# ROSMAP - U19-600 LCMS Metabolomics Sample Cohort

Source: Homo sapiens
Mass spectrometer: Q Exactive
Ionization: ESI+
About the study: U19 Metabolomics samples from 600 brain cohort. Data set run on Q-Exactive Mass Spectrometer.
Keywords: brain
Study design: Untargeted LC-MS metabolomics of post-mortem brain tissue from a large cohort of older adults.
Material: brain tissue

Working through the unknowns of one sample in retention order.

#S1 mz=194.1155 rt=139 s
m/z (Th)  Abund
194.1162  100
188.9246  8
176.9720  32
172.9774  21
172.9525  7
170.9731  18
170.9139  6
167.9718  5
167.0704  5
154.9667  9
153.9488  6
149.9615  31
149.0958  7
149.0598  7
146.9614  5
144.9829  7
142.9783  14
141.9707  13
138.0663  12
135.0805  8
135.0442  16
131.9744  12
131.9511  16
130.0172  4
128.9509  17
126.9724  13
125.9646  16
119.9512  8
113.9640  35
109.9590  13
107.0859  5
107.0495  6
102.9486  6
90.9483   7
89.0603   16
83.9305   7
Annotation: Reads as inorganic or metal-containing ion. Estimated probability 0.80.

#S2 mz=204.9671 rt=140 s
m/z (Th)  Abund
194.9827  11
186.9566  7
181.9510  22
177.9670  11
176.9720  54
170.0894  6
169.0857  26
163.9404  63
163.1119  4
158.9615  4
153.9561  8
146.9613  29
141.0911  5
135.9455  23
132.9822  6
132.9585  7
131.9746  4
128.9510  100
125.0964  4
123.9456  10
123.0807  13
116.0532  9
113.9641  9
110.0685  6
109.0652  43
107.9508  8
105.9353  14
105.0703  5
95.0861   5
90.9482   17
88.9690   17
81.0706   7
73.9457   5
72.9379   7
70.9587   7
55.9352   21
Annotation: Reads as inorganic or metal-containing ion. Estimated probability 0.80.

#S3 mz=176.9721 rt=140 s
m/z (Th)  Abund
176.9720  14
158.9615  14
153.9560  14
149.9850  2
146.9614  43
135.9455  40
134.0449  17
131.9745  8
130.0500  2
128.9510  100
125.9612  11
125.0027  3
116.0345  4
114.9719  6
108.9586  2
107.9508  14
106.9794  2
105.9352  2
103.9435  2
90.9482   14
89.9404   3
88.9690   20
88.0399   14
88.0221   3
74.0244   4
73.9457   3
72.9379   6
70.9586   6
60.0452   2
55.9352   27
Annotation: Reads as inorganic or metal-containing ion. Estimated probability 0.80.

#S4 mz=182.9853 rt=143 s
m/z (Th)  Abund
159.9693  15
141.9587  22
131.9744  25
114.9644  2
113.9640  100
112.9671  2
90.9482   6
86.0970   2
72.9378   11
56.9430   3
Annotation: Reads as inorganic or metal-containing ion. Estimated probability 0.80.

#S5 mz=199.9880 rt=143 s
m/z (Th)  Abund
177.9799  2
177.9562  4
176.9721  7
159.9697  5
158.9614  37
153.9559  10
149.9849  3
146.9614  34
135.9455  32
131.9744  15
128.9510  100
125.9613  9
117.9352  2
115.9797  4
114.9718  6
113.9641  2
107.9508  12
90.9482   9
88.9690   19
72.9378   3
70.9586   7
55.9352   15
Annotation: Reads as inorganic or metal-containing ion. Estimated probability 0.80.

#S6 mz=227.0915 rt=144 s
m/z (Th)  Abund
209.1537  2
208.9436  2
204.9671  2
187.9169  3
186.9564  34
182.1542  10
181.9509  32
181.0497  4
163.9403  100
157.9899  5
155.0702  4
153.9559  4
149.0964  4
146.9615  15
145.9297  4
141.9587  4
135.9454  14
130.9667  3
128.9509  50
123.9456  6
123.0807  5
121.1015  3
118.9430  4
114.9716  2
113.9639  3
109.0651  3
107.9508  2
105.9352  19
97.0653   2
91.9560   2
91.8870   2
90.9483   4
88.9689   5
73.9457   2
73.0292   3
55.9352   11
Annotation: Peaks explained: 181.0497 C9H9O4+, 155.0702 C8H11O3+, 149.0964 C10H13O+, 123.0807 C8H11O+. Ion formula probably C11H15O5+. Some main peaks are unassigned, so the spectrum may be mixed.

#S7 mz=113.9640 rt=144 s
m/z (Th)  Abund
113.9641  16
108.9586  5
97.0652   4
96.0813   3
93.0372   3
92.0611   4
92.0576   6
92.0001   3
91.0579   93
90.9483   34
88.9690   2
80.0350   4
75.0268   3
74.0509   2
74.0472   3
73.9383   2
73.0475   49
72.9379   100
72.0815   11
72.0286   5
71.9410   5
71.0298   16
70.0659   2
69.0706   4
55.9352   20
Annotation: Reads as iron adduct ion (FeC2H4NO+). Estimated probability 0.97.

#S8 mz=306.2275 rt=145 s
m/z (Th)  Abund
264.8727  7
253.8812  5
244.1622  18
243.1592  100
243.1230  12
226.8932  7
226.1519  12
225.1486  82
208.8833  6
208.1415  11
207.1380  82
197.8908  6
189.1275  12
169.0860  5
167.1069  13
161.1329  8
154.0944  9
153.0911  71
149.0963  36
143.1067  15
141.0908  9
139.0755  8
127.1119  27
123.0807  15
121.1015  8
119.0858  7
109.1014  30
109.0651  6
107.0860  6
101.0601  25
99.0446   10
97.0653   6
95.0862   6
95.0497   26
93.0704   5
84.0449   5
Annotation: Ion C15H32NO5+, likely [M+NH4]+ of C15H28O5; structure open. Estimated probability 0.85.

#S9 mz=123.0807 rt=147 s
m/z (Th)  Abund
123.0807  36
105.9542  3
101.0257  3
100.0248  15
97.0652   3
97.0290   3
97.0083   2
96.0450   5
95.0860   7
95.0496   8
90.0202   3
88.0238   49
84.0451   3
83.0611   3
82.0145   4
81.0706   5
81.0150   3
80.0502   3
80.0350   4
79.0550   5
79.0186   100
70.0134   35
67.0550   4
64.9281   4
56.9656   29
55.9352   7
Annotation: Fragments: 95.0860 C7H11+, 95.0496 C6H7O+, 81.0706 C6H9+, 79.0550 C6H7+, 79.0186 C5H3O+. Ion C8H11O+, likely [M+H]+ of C8H10O; structure open.

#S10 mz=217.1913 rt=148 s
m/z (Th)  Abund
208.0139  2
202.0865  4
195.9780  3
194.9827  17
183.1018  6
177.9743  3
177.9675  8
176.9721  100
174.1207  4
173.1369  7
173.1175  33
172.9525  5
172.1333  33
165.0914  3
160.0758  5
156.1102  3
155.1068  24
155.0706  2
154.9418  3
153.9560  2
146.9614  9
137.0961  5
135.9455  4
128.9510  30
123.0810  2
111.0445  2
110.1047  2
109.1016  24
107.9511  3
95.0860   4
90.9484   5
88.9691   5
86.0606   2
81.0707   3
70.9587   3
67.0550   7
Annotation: Ion formula probably C11H25N2O2+. Another ion of the same compound would help confirm this. Some main peaks are unassigned, so the spectrum may be mixed.

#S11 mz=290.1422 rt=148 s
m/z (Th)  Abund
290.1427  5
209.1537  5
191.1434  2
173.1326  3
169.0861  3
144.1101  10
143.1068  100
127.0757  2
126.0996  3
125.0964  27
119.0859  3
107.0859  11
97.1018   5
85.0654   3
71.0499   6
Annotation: Formula candidates: C13H24NO4S+, score 0.79. If right, neutral C13H23NO4S, [M+H]+. Assuming C13H24NO4S+: fragment formulas: 143.1068 C8H15O2+, 125.0964 C8H13O+, 107.0859 C8H11+.

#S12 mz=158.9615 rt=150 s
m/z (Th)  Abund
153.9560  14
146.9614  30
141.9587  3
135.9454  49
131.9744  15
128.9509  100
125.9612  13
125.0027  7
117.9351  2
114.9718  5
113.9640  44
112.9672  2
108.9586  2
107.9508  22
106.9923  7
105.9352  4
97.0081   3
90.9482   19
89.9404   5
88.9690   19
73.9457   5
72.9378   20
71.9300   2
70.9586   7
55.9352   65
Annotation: Reads as inorganic or metal-containing ion. Estimated probability 0.80.

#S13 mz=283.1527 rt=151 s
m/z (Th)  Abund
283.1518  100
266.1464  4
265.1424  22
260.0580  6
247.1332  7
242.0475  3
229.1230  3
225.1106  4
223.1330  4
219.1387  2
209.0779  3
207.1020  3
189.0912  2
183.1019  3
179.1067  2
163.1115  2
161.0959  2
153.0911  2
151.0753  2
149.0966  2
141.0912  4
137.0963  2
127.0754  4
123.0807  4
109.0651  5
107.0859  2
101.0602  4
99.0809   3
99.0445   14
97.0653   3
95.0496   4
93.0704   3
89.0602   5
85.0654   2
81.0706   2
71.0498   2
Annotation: Ion formula probably C13H24NaO5+. This scan alone may not settle the call. Estimated probability 0.69.

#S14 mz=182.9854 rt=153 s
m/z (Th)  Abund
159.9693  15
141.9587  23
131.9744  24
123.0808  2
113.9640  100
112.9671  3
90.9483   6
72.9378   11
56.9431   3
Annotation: Reads as inorganic or metal-containing ion. Estimated probability 0.80.

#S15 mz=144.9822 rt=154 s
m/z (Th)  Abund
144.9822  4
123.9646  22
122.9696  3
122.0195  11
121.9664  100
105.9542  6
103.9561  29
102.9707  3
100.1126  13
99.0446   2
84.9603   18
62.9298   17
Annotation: Reads as inorganic or metal-containing ion. Estimated probability 0.80.

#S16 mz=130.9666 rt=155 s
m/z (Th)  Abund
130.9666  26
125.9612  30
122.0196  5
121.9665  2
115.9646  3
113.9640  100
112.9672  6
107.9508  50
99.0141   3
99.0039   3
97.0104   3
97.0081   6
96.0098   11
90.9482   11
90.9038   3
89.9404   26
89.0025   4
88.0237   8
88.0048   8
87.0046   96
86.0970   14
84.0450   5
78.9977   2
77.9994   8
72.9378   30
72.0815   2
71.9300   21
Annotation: Reads as iron adduct ion (FeC2H5NO2+). Estimated probability 0.97.
